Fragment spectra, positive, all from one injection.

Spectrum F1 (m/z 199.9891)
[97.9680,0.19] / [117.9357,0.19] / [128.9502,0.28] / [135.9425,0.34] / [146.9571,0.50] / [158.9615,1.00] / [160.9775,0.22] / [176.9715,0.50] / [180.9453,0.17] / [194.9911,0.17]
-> Reads as inorganic or metal-containing ion. (p = 0.65). It comes off at 1.0 min.

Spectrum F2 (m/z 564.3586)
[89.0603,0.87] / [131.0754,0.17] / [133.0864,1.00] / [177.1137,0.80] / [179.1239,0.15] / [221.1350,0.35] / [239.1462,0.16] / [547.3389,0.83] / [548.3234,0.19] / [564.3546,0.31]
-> The ion is C24H54NO13+. A better scan would help confirm this. (p = 0.97). It comes off at 1.5 min.
Peak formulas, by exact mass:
m/z 564.3546 C24H54NO13+ (precursor)
m/z 177.1137 C11H15NO+•
m/z 133.0864 C6H13O3+
m/z 89.0603 C4H9O2+

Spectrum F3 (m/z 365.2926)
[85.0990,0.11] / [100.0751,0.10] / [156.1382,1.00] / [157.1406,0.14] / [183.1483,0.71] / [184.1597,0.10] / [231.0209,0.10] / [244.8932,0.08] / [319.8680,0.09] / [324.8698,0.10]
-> Ion formula probably C20H37N4O2+. A better scan would help confirm this. (p = 0.63). It comes off at 1.5 min.
Peak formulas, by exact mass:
m/z 183.1483 C10H19N2O+
m/z 156.1382 C9H18NO+
m/z 100.0751 C5H10NO+

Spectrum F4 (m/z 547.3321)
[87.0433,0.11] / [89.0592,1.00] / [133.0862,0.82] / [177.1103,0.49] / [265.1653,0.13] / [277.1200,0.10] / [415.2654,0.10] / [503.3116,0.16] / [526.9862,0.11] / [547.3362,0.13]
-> [M+H]+ of C24H50O13, probably dodecaethylene glycol, OCCOCCOCCOCCOCCOCCOCCOCCOCCOCCOCCOCCO. Class: Organooxygen compounds. (p = 0.82). It comes off at 1.4 min.
Structure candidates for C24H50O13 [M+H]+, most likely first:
dodecaethylene glycol, OCCOCCOCCOCCOCCOCCOCCOCCOCCOCCOCCOCCO: 82%
none of these: 18%
Peak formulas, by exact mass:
m/z 547.3362 C24H51O13+ (precursor)
m/z 133.0862 C6H13O3+
m/z 89.0592 C4H9O2+
m/z 87.0433 C4H7O2+

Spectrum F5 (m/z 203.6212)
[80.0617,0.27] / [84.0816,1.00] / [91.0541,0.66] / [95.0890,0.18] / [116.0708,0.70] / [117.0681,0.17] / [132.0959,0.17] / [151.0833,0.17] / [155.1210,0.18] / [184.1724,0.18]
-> Not annotated. It comes off at 0.9 min.

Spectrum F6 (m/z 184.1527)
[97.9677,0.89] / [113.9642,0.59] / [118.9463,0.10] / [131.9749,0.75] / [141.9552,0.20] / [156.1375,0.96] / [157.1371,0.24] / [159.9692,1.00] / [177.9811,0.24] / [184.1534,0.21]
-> The ion is C10H19N2O+. The selected precursor is its M+1 isotope peak. It comes off at 1.3 min.

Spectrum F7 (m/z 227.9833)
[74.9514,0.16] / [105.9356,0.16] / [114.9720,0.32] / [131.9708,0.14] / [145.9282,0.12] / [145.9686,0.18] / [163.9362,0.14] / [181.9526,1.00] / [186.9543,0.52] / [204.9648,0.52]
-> Reads as inorganic or metal-containing ion. (p = 0.80). It comes off at 2.0 min.

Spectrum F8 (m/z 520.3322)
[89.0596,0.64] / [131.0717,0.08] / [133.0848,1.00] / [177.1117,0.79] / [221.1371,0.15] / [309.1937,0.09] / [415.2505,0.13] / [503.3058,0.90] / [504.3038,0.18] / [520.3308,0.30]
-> [M+NH4]+ of C22H46O12, probably undecaethylene glycol, OCCOCCOCCOCCOCCOCCOCCOCCOCCOCCOCCO. A better scan would help confirm this. (p = 0.78). It comes off at 1.2 min.
Structure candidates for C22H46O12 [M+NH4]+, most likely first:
undecaethylene glycol, OCCOCCOCCOCCOCCOCCOCCOCCOCCOCCOCCO: 78%
none of these: 22%
Peak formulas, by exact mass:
m/z 520.3308 C22H50NO12+ (precursor)
m/z 503.3058 C22H47O12+
m/z 221.1371 C10H21O5+
m/z 177.1117 C8H17O4+
m/z 133.0848 C6H13O3+
m/z 89.0596 C4H9O2+

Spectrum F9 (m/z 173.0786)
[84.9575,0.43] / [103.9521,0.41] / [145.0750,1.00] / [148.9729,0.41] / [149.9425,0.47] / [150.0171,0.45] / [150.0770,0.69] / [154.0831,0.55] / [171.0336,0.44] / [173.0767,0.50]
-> Ion formula probably C6H14NaO4+. Another ion of the same compound would help confirm this. Some main peaks are unassigned, so the spectrum may be mixed. It comes off at 1.5 min.

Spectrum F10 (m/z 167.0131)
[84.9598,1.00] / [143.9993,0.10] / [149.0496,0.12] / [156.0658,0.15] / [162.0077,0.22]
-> Probably not a sample metabolite as such: calcium adduct ion, CaC5H7N2O2+. A better scan would help confirm this. (p = 0.84). It comes off at 1.7 min.

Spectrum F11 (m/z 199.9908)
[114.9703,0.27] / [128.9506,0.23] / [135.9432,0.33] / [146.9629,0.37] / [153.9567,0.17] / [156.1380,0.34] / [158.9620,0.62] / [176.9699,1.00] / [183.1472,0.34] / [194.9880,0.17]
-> Reads as inorganic or metal-containing ion. (p = 0.80). It comes off at 1.6 min.

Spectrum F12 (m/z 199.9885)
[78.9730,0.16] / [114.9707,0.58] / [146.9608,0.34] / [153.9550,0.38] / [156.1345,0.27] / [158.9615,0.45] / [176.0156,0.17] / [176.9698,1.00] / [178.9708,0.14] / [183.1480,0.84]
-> Reads as inorganic or metal-containing ion. (p = 0.80). It comes off at 1.6 min.

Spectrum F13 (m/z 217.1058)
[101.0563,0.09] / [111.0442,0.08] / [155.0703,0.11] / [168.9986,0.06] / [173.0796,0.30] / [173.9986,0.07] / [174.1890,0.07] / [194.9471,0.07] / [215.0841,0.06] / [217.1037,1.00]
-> Fragments with one fitting formula: 155.0703 C8H11O3+, 111.0442 C6H7O2+. It comes off at 1.0 min.

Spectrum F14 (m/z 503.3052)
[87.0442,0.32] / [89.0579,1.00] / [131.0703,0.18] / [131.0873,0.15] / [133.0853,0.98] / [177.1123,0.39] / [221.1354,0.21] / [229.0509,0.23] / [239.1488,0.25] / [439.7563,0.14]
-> The ion is C22H47O12+. Some main peaks are unassigned, so the spectrum may be mixed. It comes off at 1.0 min.

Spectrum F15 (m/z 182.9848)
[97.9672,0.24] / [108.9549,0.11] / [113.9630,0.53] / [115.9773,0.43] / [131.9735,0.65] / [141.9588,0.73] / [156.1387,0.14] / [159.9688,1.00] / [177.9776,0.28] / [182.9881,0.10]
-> Reads as inorganic or metal-containing ion. (p = 0.80). It comes off at 1.3 min.

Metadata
Organism or sample type: Homo sapiens
MS platform: maXis
Study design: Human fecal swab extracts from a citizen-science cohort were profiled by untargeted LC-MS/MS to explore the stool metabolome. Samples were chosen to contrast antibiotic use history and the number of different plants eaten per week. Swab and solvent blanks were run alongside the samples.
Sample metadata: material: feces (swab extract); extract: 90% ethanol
Title: AMG 500 09202016
Repository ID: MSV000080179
